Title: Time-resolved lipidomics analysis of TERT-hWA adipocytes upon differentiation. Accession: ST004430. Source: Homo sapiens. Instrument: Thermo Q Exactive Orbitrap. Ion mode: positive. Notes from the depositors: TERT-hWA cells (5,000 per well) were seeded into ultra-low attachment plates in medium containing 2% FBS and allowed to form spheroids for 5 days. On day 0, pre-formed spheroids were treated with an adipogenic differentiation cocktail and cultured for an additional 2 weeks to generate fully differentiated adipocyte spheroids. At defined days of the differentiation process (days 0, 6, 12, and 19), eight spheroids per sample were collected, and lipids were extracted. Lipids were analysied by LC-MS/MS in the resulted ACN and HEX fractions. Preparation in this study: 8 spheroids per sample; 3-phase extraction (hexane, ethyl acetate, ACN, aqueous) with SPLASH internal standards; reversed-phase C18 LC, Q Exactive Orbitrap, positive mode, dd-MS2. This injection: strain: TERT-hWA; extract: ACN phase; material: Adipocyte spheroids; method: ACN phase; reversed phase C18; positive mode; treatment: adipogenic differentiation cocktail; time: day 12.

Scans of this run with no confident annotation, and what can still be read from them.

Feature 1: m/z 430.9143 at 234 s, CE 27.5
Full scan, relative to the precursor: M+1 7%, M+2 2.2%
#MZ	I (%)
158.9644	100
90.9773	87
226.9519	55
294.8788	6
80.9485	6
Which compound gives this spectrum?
Reads as salt cluster ion (C6H6O12Na7+). (p = 0.84)

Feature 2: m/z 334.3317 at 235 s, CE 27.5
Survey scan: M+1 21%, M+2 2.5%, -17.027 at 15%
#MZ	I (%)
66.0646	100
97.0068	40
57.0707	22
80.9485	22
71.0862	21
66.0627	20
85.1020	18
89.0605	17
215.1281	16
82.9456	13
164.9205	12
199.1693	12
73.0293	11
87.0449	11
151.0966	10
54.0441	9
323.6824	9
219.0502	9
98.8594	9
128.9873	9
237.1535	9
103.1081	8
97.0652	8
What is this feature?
Ion formula probably C19H44NO3+. A better scan would help confirm this. Much of the strong signal is not assigned to this ion.

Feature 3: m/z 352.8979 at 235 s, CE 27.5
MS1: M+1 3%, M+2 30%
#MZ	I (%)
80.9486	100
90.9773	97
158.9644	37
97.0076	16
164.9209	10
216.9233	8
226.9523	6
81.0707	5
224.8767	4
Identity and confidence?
Reads as inorganic or metal-containing ion. (p = 0.80)
